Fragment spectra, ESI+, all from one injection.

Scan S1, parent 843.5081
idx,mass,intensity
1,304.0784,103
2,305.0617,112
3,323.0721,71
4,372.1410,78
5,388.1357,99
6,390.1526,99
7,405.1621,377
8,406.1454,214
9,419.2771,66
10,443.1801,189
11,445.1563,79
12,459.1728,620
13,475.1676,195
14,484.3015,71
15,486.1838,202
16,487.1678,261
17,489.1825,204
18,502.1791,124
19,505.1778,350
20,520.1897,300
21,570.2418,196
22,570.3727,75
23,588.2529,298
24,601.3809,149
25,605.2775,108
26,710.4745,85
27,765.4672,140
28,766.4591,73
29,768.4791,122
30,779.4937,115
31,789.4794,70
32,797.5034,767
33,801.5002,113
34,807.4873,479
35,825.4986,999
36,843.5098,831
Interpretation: Neutral losses: H2O to 825.4986, 2 H2O to 807.4873, CH2O2 to 797.5034, C2H5NO2 to 768.4791. Formula: undetermined. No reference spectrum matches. RT 30.1 min.

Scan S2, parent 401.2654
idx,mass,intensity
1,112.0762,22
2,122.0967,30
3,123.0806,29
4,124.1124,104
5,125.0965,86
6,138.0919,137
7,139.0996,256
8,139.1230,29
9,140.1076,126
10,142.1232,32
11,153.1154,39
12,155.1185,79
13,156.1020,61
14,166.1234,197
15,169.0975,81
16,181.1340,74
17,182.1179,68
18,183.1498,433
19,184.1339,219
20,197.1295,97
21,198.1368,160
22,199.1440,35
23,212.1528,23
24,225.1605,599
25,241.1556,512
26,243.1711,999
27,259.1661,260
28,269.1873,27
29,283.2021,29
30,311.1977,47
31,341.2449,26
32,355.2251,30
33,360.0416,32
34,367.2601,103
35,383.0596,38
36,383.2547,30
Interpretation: C20H37N2O6+; most likely C20H36N2O6 as [M+H]+. No structure assigned. Estimated probability 0.76. RT 30.1 min.
Peak assignments: 311.1977 C16H27N2O4+ (loss of C4H10O2); 259.1661 C12H23N2O4+; 243.1711 C12H23N2O3+; 241.1556 C12H21N2O3+; 225.1605 C12H21N2O2+; 197.1295 C10H17N2O2+; 184.1339 C10H18NO2+; 183.1498 C10H19N2O+; 169.0975 C8H13N2O2+; 166.1234 C10H16NO+; 156.1020 C8H14NO2+; 155.1185 C8H15N2O+; 138.0919 C8H12NO+; 125.0965 C8H13O+; 124.1124 C8H14N+

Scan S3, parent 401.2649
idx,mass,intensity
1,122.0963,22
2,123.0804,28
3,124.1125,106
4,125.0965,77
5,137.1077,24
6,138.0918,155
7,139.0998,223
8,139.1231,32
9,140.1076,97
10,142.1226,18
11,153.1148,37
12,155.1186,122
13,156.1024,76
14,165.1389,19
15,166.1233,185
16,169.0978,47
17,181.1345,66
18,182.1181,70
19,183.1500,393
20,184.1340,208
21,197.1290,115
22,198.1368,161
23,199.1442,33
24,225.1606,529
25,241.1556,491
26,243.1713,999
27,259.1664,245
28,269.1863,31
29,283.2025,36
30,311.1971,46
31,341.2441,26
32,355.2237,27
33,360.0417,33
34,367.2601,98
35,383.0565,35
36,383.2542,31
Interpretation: C20H37N2O6+; most likely C20H36N2O6 as [M+H]+. No structure assigned. Estimated probability 0.76. RT 30.1 min.
Peak assignments: 311.1971 C16H27N2O4+ (loss of C4H10O2); 243.1713 C12H23N2O3+; 241.1556 C12H21N2O3+; 225.1606 C12H21N2O2+; 197.1290 C10H17N2O2+; 184.1340 C10H18NO2+; 183.1500 C10H19N2O+; 169.0978 C8H13N2O2+; 166.1233 C10H16NO+; 156.1024 C8H14NO2+; 155.1186 C8H15N2O+; 138.0918 C8H12NO+; 125.0965 C8H13O+; 124.1125 C8H14N+

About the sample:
Organism: Actinomycetes
Extract: ethyl acetate
Title: T ISH SEVEN STRAIN MODELLING
Repository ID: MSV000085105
